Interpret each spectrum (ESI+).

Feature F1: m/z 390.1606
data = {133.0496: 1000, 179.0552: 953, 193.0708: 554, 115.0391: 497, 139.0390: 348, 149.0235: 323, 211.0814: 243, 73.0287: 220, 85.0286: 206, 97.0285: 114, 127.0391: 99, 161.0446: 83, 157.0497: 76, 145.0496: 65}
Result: By mass alone: 161.0446 C6H9O5+, 157.0497 C7H9O4+, 145.0496 C6H9O4+, 139.0390 C7H7O3+, 133.0496 C5H9O4+, 127.0391 C6H7O3+, 115.0391 C5H7O3+, 97.0285 C5H5O2+, 85.0286 C4H5O2+, 73.0287 C3H5O2+. tR 0.3 min.

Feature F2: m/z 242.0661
data = {137.0234: (1000, "C7H5O3+ loss of C3H7NO3"), 106.0500: (187, "C3H8NO3+ loss of C7H4O3"), 88.0395: (128, "C3H6NO2+ loss of C7H6O4"), 138.0268: 78, 60.0449: (54, "C2H6NO+ loss of C8H6O5"), 123.0804: 27, 81.0703: 26, 221.0587: 24, 152.0713: 21, 139.1405: 20}
Result: Tentatively N-(2,3-Dihydroxybenzoyl)-serine, O=C(NC(CO)C(=O)O)c1cccc(O)c1O (C10H11NO6, [M+H]+). tR 0.9 min.
Candidates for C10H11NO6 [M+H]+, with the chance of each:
N-(2,3-Dihydroxybenzoyl)-serine, O=C(NC(CO)C(=O)O)c1cccc(O)c1O, p=52%
2-[(2,4-dihydroxybenzoyl)amino]-3-hydroxypropanoic acid, O=C(NC(CO)C(=O)O)c1ccc(O)cc1O, p=14%
2-[(2,6-dihydroxybenzoyl)amino]-3-hydroxypropanoic acid, O=C(NC(CO)C(=O)O)c1c(O)cccc1O, p=7%
other, p=27%

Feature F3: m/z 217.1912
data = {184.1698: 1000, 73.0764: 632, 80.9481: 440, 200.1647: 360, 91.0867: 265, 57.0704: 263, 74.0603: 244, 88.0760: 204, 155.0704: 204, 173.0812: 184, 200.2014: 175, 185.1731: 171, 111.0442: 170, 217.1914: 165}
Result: Likely formula C11H24N2O2 ([M+H]+, ion C11H25N2O2+). tR 2.9 min.

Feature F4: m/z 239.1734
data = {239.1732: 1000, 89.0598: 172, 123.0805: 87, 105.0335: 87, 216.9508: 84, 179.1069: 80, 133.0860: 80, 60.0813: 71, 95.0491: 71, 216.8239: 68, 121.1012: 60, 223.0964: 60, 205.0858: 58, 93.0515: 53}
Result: The ion is C11H24N2NaO2+. This ion alone may not settle the call. tR 2.9 min.

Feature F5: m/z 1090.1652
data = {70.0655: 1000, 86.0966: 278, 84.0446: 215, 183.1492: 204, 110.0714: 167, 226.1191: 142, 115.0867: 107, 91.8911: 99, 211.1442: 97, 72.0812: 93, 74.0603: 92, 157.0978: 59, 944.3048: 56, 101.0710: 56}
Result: By mass alone: 115.0867 C5H11N2O+, 110.0714 C5H8N3+, 101.0710 C4H9N2O+, 86.0966 C5H12N+, 84.0446 C4H6NO+, 74.0603 C3H8NO+, 72.0812 C4H10N+, 70.0655 C4H8N+. tR 4.3 min.

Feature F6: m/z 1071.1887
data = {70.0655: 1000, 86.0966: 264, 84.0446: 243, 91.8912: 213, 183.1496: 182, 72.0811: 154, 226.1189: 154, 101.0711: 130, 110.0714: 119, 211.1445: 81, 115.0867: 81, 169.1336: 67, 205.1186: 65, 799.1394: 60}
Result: By mass alone: 169.1336 C9H17N2O+, 115.0867 C5H11N2O+, 110.0714 C5H8N3+, 101.0711 C4H9N2O+, 86.0966 C5H12N+, 84.0446 C4H6NO+, 72.0811 C4H10N+, 70.0655 C4H8N+. tR 4.7 min.

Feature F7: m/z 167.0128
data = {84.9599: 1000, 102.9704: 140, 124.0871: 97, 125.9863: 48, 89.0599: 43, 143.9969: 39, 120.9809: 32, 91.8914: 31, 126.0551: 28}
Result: Reads as calcium adduct ion (CaC5H7N2O2+). tR 5.9 min.

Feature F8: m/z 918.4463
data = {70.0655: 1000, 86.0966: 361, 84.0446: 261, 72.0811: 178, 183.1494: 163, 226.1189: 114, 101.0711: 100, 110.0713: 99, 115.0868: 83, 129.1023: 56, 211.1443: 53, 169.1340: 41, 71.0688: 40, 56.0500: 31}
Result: By mass alone: 129.1023 C6H13N2O+, 115.0868 C5H11N2O+, 110.0713 C5H8N3+, 101.0711 C4H9N2O+, 86.0966 C5H12N+, 84.0446 C4H6NO+, 72.0811 C4H10N+, 70.0655 C4H8N+. tR 8.3 min.

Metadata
Organism: Homo sapiens
Acquired on: Q Exactive
Study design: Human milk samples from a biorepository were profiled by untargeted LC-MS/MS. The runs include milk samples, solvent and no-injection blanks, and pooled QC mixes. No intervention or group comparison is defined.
Material: human milk
Repository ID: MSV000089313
